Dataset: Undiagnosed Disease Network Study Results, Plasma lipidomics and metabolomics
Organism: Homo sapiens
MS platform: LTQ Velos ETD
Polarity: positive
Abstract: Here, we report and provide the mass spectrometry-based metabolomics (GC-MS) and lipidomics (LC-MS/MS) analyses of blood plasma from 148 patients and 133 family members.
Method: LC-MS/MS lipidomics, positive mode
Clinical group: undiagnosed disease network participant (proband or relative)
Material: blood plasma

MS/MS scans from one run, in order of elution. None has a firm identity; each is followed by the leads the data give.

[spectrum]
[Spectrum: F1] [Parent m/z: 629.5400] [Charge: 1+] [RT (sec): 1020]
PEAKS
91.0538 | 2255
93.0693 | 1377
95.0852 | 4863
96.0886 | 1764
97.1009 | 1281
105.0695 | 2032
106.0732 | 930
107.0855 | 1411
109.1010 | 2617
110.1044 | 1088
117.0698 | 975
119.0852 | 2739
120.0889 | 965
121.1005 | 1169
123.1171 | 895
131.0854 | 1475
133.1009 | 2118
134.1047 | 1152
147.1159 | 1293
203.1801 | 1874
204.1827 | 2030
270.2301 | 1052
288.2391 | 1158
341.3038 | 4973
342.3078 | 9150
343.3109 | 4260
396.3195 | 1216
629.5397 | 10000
Tentative composition C41H71O4+. What was isolated is the M+2 isotope of that ion.

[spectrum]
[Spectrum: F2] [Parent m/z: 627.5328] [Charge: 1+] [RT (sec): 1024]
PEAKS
91.0539 | 1960 <C7H7+>
93.0696 | 1320 <C7H9+>
95.0853 | 3323 <C7H11+>
97.1009 | 1059 <C7H13+>
105.0697 | 1555 <C8H9+>
107.0854 | 717 <C8H11+>
109.1010 | 1752 <C8H13+>
111.1167 | 549 <C8H15+>
117.0698 | 787 <C9H9+>
119.0854 | 2424 <C9H11+>
121.1010 | 928 <C9H13+>
123.1168 | 948 <C9H15+>
131.0856 | 817 <C10H11+>
133.1013 | 1788 <C10H13+>
135.1170 | 432 <C10H15+>
137.1323 | 575 <C10H17+>
145.1012 | 536 <C11H13+>
147.1168 | 840 <C11H15+>
157.1011 | 526 <C12H13+>
161.1322 | 498 <C12H17+>
171.1168 | 418 <C13H15+>
175.1479 | 453 <C13H19+>
203.1794 | 1980 <C15H23+>
267.2681 | 567 <C18H35O+>
269.2267 | 505 <C20H29+>
341.3047 | 10000 <C21H41O3+>
395.3154 | 1049 <C24H43O4+>
627.5344 | 4382 <C41H71O4+ precursor>
Tentative composition C41H71O4+.

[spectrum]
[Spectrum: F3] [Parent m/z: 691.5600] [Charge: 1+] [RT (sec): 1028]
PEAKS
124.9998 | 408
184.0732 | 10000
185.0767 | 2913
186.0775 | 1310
Likely inorganic or metal-containing ion. This scan alone may not settle the call.

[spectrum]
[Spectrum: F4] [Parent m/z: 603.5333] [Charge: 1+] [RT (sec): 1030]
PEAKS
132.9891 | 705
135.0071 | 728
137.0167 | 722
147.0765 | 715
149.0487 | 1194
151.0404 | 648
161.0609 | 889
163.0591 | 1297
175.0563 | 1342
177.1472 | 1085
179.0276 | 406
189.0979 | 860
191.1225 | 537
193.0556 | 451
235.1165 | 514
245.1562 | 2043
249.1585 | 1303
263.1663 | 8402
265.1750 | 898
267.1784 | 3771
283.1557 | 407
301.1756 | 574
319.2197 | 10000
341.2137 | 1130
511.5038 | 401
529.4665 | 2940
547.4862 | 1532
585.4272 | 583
Tentative composition C39H71O4+.

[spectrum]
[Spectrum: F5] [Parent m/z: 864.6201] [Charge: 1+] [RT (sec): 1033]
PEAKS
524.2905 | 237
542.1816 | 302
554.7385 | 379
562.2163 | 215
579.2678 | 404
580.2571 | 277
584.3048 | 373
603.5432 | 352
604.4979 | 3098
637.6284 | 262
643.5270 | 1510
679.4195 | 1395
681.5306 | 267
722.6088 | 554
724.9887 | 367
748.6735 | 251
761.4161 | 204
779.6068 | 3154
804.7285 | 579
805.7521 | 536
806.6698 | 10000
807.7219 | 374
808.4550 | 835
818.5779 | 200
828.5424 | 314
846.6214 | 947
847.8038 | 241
Tentative composition C46H90NO11S+. This scan alone may not settle the call. Some main peaks are unassigned, so the spectrum may be mixed.

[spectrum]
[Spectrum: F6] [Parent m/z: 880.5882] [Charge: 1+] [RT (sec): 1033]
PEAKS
91.9109 | 347
103.0642 | 291
138.1330 | 347
139.1016 | 310
184.0731 | 10000 <C5H15NO4P+>
237.2111 | 345
258.7815 | 337
291.1740 | 341
309.7664 | 395
352.3364 | 357
452.9854 | 285
453.0687 | 340
502.3284 | 473 <C26H49NO6P+>
523.1449 | 356
526.3348 | 884
527.7634 | 381
569.2761 | 336
600.2566 | 642
685.1499 | 333
697.5393 | 1351
723.7779 | 317
793.4673 | 639
823.5167 | 410
824.7541 | 289
848.8259 | 336
Tentative composition C45H87NO13P+. This scan alone may not settle the call.

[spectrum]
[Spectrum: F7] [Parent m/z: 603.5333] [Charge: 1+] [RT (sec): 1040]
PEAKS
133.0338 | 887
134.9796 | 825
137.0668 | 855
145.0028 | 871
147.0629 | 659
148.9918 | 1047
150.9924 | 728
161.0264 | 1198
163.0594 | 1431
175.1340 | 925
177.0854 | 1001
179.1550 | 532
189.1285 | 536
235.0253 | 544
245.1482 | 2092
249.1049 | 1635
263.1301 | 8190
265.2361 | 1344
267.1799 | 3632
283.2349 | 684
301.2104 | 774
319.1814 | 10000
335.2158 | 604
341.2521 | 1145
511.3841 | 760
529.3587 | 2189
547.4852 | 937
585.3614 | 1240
Tentative composition C39H71O4+. This scan alone may not settle the call. Some main peaks are unassigned, so the spectrum may be mixed.

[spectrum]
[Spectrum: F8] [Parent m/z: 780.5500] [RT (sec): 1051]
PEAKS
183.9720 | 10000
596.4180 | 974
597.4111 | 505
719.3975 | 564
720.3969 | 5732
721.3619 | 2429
Tentative composition C44H79NO8P+. Some main peaks are unassigned, so the spectrum may be mixed.

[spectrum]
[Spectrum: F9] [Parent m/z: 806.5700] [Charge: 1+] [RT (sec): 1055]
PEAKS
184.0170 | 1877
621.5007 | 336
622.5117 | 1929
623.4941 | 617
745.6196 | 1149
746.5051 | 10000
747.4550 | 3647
Tentative composition C46H81NO8P+. This scan alone may not settle the call.

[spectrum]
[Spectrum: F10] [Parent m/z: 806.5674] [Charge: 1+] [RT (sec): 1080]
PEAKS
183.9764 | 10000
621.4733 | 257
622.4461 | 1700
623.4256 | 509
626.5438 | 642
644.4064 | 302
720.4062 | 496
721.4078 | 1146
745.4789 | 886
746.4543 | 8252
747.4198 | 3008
Ion formula C46H81NO8P+; adduct and structure open. This scan alone may not settle the call. Some main peaks are unassigned, so the spectrum may be mixed.

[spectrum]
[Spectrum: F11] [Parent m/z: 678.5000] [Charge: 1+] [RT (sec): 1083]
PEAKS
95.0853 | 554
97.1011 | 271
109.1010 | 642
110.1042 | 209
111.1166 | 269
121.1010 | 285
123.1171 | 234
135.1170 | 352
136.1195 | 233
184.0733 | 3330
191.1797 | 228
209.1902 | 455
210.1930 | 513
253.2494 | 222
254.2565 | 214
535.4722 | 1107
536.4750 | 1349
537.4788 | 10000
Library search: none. No formula scored well. Low-mass fragments fit 109.1010 C8H13+, 95.0853 C7H11+.

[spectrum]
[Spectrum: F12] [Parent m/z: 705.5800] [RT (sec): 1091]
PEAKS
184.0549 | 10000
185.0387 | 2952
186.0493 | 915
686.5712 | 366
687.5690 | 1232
Tentative composition C40H82O7P+. This scan alone may not settle the call. Some main peaks are unassigned, so the spectrum may be mixed.

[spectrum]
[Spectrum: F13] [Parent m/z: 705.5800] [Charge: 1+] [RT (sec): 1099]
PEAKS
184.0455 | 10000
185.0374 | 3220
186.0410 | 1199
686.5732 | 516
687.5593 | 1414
Tentative composition C40H82O7P+. This scan alone may not settle the call. Some main peaks are unassigned, so the spectrum may be mixed.

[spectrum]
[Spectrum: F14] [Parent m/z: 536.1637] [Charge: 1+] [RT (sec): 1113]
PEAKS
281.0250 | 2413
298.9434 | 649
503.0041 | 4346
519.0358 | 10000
Likely siloxane background ion. This scan alone may not settle the call.

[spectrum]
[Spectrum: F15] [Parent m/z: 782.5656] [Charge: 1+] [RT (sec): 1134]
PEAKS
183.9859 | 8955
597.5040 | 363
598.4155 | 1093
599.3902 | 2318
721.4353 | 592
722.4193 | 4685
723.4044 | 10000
Tentative composition C44H81NO8P+. This scan alone may not settle the call. Some main peaks are unassigned, so the spectrum may be mixed.

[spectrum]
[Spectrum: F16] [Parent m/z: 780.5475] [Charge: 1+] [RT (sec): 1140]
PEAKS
123.1175 | 235
146.9817 | 10000 <C2H5NaO4P+>
184.0751 | 210
192.2291 | 226
271.2805 | 207
399.6770 | 251
431.1590 | 263
465.2358 | 607 <C23H39NaO6P+>
539.6936 | 211
574.7374 | 258
575.5034 | 4702 <C37H67O4+>
597.4850 | 7305
652.1971 | 213
670.9790 | 223
702.1262 | 224
721.4780 | 1379 <C39H71NaO8P+ (C3H9N lost)>
Ion C42H80NNaO8P+, likely [M+Na]+ of C42H80NO8P; structure open. Likely class: Glycerophospholipids.

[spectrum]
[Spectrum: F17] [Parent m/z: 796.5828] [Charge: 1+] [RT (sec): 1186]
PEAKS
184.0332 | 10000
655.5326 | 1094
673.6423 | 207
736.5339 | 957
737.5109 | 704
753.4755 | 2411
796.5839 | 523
Tentative composition C45H83NO8P+.

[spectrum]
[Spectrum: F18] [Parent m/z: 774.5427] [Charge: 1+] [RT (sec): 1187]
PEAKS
184.0203 | 679
292.2650 | 223
385.2372 | 3252 <C24H33O4+>
390.2346 | 10000
633.4791 | 474
650.4568 | 220
756.4810 | 1261
Ion formula C45H77NO7P+; adduct and structure open. This scan alone may not settle the call.

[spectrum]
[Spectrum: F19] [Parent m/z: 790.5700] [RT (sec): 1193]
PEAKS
146.9818 | 1281 <C2H5NaO4P+>
585.5245 | 1388 <C39H69O3+>
607.5060 | 3303
731.4991 | 10000 <C41H73NaO7P+ (C3H9N lost)>
732.5022 | 511
790.5717 | 2079 <C44H82NNaO7P+ precursor>
Ion C44H82NNaO7P+, likely [M+Na]+ of C44H82NO7P; structure open.
